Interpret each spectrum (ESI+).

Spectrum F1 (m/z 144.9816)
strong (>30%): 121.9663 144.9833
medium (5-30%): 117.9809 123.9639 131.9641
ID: Likely inorganic or metal-containing ion. Confidence 0.80. RT = 12.7 min

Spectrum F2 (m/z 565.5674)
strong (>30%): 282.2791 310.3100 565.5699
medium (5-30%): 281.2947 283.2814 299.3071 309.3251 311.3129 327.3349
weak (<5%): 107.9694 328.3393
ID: [M+H]+ of C36H72N2O2; probably N-[2-(hexadecanoylamino)ethyl]octadecanamide, CCCCCCCCCCCCCCCCCC(=O)NCCNC(=O)CCCCCCCCCCCCCCC or a near isomer. Confidence 0.72. RT = 13.1 min.
Chance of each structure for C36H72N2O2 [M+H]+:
N-[2-(hexadecanoylamino)ethyl]octadecanamide, CCCCCCCCCCCCCCCCCC(=O)NCCNC(=O)CCCCCCCCCCCCCCC 72%
not listed 28%

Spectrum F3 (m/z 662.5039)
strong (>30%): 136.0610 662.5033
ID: Likely formula C40H63N5O3 ([M+H]+, ion C40H64N5O3+). A better scan would help confirm this. Confidence 0.70. RT = 12.9 min.
Chance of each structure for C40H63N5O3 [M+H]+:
adenosylhopane, CC(CCC1OC(n2cnc3c(N)ncnc32)C(O)C1O)C1CCC2(C)C1CCC1(C)C2CCC2C3(C)CCCC(C)(C)C3CCC21C 24%
CC(CCC1OC(n2cnc3c(N)ncnc32)C(O)C1O)C1CC2CCC3(C)C(CCC4C5(C)CCCC(C)(C)C5CCC43C)C2(C)C1 8%
not listed 68%

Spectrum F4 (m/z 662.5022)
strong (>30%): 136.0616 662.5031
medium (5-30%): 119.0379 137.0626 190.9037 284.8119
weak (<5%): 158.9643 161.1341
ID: Likely formula C40H63N5O3 ([M+H]+, ion C40H64N5O3+). A better scan would help confirm this. Confidence 0.70. RT = 12.9 min.
Chance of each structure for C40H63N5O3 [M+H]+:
adenosylhopane, CC(CCC1OC(n2cnc3c(N)ncnc32)C(O)C1O)C1CCC2(C)C1CCC1(C)C2CCC2C3(C)CCCC(C)(C)C3CCC21C 24%
CC(CCC1OC(n2cnc3c(N)ncnc32)C(O)C1O)C1CC2CCC3(C)C(CCC4C5(C)CCCC(C)(C)C5CCC43C)C2(C)C1 12%
not listed 64%

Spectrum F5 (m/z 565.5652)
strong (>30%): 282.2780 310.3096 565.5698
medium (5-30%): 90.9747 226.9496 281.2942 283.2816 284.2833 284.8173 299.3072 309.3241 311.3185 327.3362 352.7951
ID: [M+H]+ of C36H72N2O2; probably N-[2-(hexadecanoylamino)ethyl]octadecanamide, CCCCCCCCCCCCCCCCCC(=O)NCCNC(=O)CCCCCCCCCCCCCCC or a near isomer. Confidence 0.70. RT = 13.1 min.
Chance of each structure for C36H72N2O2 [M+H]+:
N-[2-(hexadecanoylamino)ethyl]octadecanamide, CCCCCCCCCCCCCCCCCC(=O)NCCNC(=O)CCCCCCCCCCCCCCC 70%
not listed 30%

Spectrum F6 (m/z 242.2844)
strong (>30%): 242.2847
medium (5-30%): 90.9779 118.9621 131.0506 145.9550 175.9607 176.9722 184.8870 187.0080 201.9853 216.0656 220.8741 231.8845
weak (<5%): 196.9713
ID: Tentative composition C16H36N+. RT = 13.1 min

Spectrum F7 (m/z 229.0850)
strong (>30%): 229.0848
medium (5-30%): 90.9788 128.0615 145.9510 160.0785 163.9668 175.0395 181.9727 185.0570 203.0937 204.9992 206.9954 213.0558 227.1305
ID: Ion formula C14H13O3+; adduct and structure open. A better scan would help confirm this. RT = 12.9 min

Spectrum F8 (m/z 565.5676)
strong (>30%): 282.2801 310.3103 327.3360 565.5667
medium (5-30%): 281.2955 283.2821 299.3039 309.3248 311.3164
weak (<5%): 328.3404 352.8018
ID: [M+H]+ of C36H72N2O2; probably N-[2-(hexadecanoylamino)ethyl]octadecanamide, CCCCCCCCCCCCCCCCCC(=O)NCCNC(=O)CCCCCCCCCCCCCCC or a near isomer. Confidence 0.72. RT = 13.1 min.
Chance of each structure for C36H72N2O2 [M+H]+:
N-[2-(hexadecanoylamino)ethyl]octadecanamide, CCCCCCCCCCCCCCCCCC(=O)NCCNC(=O)CCCCCCCCCCCCCCC 72%
not listed 28%

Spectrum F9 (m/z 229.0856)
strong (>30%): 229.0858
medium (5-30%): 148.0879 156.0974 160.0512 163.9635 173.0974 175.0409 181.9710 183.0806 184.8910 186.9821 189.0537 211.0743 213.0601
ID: Mass differences fit H2O to 211.0743, CH2O2 to 183.0806. Tentative composition C14H13O3+. RT = 12.9 min

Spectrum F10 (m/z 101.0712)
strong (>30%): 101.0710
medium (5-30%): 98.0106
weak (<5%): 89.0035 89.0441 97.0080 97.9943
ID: Tentative composition C4H9N2O+. RT = 12.9 min

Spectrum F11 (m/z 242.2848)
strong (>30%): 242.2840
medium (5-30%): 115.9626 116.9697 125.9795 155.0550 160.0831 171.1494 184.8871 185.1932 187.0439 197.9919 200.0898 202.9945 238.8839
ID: Tentative composition C16H36N+. A better scan would help confirm this. RT = 12.9 min

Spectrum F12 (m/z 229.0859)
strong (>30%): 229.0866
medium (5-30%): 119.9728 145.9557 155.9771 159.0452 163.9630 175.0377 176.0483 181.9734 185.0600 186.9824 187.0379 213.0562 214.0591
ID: Mass differences fit C3H6 to 187.0379. Tentative composition C14H13O3+. RT = 12.9 min

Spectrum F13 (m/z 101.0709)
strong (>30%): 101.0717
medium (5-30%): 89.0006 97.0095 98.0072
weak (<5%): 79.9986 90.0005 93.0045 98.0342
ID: Tentative composition C4H9N2O+. A better scan would help confirm this. RT = 12.8 min

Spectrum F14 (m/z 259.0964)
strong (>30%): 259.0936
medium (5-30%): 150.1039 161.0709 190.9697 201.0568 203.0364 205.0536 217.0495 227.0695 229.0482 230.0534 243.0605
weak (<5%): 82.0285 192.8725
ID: Mass differences fit CH4O to 227.0695, C3H6 to 217.0495. Tentative composition C15H15O4+. RT = 13.1 min

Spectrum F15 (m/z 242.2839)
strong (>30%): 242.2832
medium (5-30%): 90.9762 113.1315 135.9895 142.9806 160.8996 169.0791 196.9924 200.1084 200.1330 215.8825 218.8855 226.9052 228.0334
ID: Tentative composition C16H36N+. RT = 13.2 min

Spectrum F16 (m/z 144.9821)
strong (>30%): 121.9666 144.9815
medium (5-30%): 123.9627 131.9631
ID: Likely inorganic or metal-containing ion. Confidence 0.80. RT = 13.2 min

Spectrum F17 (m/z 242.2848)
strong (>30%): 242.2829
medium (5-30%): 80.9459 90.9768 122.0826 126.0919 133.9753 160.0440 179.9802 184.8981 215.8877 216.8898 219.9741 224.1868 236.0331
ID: Ion formula C16H36N+; adduct and structure open. A better scan would help confirm this. Much of the strong signal is not assigned to this ion. RT = 12.7 min

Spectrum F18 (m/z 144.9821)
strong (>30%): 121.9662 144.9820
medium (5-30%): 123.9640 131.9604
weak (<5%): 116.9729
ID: Likely inorganic or metal-containing ion. Confidence 0.80. RT = 13.2 min

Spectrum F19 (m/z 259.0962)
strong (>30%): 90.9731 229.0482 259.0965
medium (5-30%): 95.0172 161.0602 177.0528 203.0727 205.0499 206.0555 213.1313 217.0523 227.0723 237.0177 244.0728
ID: Tentative composition C15H15O4+. RT = 13.1 min

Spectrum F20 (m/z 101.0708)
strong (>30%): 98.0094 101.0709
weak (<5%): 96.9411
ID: Tentative composition C4H9N2O+. A better scan would help confirm this. RT = 12.8 min

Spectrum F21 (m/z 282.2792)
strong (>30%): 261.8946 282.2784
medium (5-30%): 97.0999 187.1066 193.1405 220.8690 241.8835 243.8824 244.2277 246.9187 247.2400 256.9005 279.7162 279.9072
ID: Tentative composition C18H36NO+. A better scan would help confirm this. Much of the strong signal is not assigned to this ion. RT = 12.7 min

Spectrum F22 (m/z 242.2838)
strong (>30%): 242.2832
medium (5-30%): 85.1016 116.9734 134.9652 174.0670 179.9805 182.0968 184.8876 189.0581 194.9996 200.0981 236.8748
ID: Tentative composition C16H36N+. RT = 13.0 min

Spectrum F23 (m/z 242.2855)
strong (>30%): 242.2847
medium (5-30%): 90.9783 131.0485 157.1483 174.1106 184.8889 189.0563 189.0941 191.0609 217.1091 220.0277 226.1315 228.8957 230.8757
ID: Tentative composition C16H36N+. A better scan would help confirm this. RT = 12.8 min

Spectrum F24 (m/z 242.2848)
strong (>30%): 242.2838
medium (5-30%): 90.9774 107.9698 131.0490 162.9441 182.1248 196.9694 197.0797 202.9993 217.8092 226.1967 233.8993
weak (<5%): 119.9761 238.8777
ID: Tentative composition C16H36N+. A better scan would help confirm this. RT = 13.0 min

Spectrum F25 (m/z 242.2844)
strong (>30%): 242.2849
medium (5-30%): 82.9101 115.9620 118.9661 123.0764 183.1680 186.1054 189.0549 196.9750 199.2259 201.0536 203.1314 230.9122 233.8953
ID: Tentative composition C16H36N+. RT = 13.2 min

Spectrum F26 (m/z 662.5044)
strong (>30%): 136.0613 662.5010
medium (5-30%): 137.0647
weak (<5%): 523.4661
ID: Likely formula C40H63N5O3 ([M+H]+, ion C40H64N5O3+). A better scan would help confirm this. Confidence 0.70. RT = 12.9 min.
Chance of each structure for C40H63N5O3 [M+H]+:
adenosylhopane, CC(CCC1OC(n2cnc3c(N)ncnc32)C(O)C1O)C1CCC2(C)C1CCC1(C)C2CCC2C3(C)CCCC(C)(C)C3CCC21C 24%
CC(CCC1OC(n2cnc3c(N)ncnc32)C(O)C1O)C1CC2CCC3(C)C(CCC4C5(C)CCCC(C)(C)C5CCC43C)C2(C)C1 12%
not listed 64%

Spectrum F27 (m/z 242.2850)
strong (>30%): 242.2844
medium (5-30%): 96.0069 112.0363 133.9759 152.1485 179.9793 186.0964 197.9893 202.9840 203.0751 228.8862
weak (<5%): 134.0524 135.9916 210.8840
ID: Tentative composition C16H36N+. A better scan would help confirm this. RT = 13.1 min

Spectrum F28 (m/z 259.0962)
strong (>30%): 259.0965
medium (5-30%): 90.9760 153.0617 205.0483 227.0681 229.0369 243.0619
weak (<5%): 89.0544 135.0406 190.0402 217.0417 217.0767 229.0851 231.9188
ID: Mass differences fit CH2O to 229.0851, CH4O to 227.0681. Ion formula C15H15O4+; adduct and structure open. A better scan would help confirm this. RT = 13.1 min

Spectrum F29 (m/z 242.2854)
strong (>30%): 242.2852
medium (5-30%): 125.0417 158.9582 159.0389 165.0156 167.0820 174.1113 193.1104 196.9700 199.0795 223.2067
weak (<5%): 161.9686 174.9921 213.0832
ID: Tentative composition C16H36N+. A better scan would help confirm this. RT = 13.0 min

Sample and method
Species: Citrus sinensis
Mass spectrometer: maXis 4G
Preparation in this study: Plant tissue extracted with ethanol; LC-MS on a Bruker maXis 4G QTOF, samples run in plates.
Hlb disease rating: 3
Material: Roots
Health: Sick
Strain: Hamlin
Genotype: rootstock: Swingle
Title: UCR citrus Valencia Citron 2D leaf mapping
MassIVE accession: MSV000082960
